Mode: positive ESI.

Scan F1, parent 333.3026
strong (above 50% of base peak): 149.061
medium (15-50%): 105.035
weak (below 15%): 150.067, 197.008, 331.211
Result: Ion formula probably C19H41O4+. This scan alone may not settle the call. Retention time: 7.6 min.

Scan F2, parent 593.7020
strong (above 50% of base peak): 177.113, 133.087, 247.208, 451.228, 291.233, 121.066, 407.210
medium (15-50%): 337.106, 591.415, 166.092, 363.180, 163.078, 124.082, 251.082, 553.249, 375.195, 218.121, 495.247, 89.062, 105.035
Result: Fragments with one fitting formula: 133.087 C6H13O3+, 121.066 C8H9O+. Often a marker: 133.087 (polyethylene glycol unit); isomers are possible. Retention time: 6.9 min.

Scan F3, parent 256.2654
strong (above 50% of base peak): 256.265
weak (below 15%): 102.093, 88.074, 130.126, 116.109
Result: Ion formula probably C16H34NO+. This scan alone may not settle the call. Retention time: 7.8 min.

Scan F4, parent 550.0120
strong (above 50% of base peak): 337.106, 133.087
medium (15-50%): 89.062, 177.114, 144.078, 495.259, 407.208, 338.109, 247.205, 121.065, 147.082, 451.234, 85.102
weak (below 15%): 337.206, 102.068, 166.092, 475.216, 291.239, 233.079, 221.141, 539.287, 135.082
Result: Fragments with one fitting formula: 135.082 C9H11O+, 133.087 C6H13O3+, 85.102 C6H13+. Often a marker: 133.087 (polyethylene glycol unit); isomers are possible. Retention time: 6.9 min.

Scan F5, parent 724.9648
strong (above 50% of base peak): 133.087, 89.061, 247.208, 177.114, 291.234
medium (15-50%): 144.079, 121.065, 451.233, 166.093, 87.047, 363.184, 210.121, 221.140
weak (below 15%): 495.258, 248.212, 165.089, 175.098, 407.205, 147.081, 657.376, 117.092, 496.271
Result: Fragments with one fitting formula: 117.092 C6H13O2+, 89.061 C4H9O2+. Often a marker: 89.061 (polyethylene glycol unit); isomers are possible. Retention time: 6.9 min.

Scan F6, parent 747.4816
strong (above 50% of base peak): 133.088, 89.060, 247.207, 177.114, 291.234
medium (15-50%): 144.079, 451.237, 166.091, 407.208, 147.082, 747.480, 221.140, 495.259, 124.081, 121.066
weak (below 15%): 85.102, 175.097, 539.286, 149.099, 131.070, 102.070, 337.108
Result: Fragments with one fitting formula: 121.066 C8H9O+, 89.060 C4H9O2+, 85.102 C6H13+. Often a marker: 89.060 (polyethylene glycol unit); isomers are possible. Retention time: 7.0 min.

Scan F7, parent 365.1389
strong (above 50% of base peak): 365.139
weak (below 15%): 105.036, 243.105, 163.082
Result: Ion formula probably C20H22NaO5+. This scan alone may not settle the call. Retention time: 7.6 min.

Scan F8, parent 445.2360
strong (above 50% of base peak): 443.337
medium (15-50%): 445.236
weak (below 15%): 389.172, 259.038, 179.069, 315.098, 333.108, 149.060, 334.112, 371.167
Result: Ion formula probably C20H39NaO7P+. Much of the strong signal is not assigned to this ion. Retention time: 7.5 min.

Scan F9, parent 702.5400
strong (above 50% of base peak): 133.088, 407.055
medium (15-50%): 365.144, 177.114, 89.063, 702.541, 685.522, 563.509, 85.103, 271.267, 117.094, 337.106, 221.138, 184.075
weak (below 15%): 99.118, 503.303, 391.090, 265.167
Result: Ion formula probably C35H76NO12+. This scan alone may not settle the call. Retention time: 7.3 min.

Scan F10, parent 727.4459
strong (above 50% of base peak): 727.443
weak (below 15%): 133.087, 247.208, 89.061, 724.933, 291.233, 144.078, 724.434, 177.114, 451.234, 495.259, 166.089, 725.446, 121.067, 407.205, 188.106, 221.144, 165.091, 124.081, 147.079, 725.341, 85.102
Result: Fragments with one fitting formula: 89.061 C4H9O2+, 85.102 C6H13+. Often a marker: 89.061 (polyethylene glycol unit); isomers are possible. Retention time: 7.0 min.

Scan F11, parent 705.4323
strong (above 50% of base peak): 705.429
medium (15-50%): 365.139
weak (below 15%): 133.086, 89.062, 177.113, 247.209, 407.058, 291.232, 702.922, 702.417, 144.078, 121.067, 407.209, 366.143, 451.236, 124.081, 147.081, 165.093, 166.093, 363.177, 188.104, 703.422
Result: Fragments with one fitting formula: 165.093 C10H13O2+. Retention time: 7.0 min.

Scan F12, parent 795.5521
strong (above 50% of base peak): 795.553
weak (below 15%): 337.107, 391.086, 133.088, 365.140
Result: Ion formula probably C39H80NaO14+. This ion alone may not settle the call. Retention time: 7.4 min.

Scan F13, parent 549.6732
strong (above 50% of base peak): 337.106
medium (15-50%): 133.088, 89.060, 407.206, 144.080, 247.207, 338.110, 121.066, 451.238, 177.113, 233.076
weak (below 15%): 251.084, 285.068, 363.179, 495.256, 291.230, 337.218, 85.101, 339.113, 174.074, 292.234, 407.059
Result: Fragments with one fitting formula: 121.066 C8H9O+, 89.060 C4H9O2+, 85.101 C6H13+. Often a marker: 89.060 (polyethylene glycol unit); isomers are possible. Retention time: 6.9 min.

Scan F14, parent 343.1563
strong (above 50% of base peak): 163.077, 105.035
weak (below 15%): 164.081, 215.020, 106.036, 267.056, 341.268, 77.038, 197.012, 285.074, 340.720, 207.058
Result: Tentatively Di(propylene glycol) dibenzoate, CC(COCC(C)OC(=O)c1ccccc1)OC(=O)c1ccccc1 (C20H22O5, [M+H]+). This scan alone may not settle the call. Retention time: 7.5 min.
Structure candidates for C20H22O5 [M+H]+, most likely first: Di(propylene glycol) dibenzoate, CC(COCC(C)OC(=O)c1ccccc1)OC(=O)c1ccccc1 (54%); 2-(2-benzoyloxypropoxy)propyl benzoate, CC(COC(=O)c1ccccc1)OCC(C)OC(=O)c1ccccc1 (12%); 3-(3-benzoyloxypropoxy)propyl benzoate, O=C(OCCCOCCCOC(=O)c1ccccc1)c1ccccc1 (9%); 2-(1-benzoyloxypropan-2-yloxy)propyl benzoate, CC(COC(=O)c1ccccc1)OC(C)COC(=O)c1ccccc1 (5%); something else (20%)

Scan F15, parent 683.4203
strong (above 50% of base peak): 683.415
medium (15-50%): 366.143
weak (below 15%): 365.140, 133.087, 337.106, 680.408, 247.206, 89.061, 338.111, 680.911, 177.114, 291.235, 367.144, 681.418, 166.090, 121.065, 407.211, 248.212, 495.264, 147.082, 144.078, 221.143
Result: Fragments with one fitting formula: 133.087 C6H13O3+, 89.061 C4H9O2+. Often a marker: 133.087 (polyethylene glycol unit), 89.061 (polyethylene glycol unit); isomers are possible. Retention time: 7.0 min.

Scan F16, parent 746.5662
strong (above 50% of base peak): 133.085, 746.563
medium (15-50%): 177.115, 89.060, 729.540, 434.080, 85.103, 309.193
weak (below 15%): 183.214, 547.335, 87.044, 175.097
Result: Composition C37H80NO13+; not identified further. Retention time: 7.4 min.

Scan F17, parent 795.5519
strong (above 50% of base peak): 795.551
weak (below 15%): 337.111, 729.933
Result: Ion formula probably C39H80NaO14+. This ion alone may not settle the call. Retention time: 7.4 min.

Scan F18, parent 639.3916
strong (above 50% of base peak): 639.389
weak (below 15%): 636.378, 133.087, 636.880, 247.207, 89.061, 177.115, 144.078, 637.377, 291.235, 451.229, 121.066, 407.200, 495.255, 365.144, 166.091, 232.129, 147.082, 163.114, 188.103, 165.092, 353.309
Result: Fragments with one fitting formula: 121.066 C8H9O+, 89.061 C4H9O2+. Often a marker: 89.061 (polyethylene glycol unit); isomers are possible. Retention time: 7.0 min.

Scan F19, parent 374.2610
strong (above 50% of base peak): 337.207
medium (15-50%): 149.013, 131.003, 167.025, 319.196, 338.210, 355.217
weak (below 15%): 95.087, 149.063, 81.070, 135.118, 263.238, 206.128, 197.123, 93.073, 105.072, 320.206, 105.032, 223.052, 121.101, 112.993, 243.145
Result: Fragments with one fitting formula: 135.118 C10H15+, 95.087 C7H11+, 81.070 C6H9+. Retention time: 7.7 min.

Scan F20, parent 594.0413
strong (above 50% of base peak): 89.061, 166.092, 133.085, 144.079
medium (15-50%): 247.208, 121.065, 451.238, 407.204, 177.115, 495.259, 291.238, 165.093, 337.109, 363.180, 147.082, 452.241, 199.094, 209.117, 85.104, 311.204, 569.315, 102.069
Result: Fragments with one fitting formula: 165.093 C10H13O2+, 89.061 C4H9O2+. Often a marker: 89.061 (polyethylene glycol unit); isomers are possible. Retention time: 6.9 min.

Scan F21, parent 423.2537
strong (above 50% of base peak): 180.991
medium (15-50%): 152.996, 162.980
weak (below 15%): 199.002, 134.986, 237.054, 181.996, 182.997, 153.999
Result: Tentatively dibutyl 2-dibutoxyphosphorylbutanedioate, CCCCOC(=O)CC(C(=O)OCCCC)P(=O)(OCCCC)OCCCC (C20H39O7P, [M+H]+). This scan alone may not settle the call. Retention time: 7.5 min.
Structure candidates for C20H39O7P [M+H]+, most likely first: dibutyl 2-dibutoxyphosphorylbutanedioate, CCCCOC(=O)CC(C(=O)OCCCC)P(=O)(OCCCC)OCCCC (51%); something else (49%)

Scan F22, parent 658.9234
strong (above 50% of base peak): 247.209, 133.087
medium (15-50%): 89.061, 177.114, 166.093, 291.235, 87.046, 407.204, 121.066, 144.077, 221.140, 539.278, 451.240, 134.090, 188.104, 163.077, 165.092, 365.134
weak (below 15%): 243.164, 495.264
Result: Fragments with one fitting formula: 121.066 C8H9O+, 89.061 C4H9O2+, 87.046 C4H7O2+. Often a marker: 89.061 (polyethylene glycol unit); isomers are possible. Retention time: 7.0 min.

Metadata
Species: Homo sapiens
Acquired on: maXis
Preparation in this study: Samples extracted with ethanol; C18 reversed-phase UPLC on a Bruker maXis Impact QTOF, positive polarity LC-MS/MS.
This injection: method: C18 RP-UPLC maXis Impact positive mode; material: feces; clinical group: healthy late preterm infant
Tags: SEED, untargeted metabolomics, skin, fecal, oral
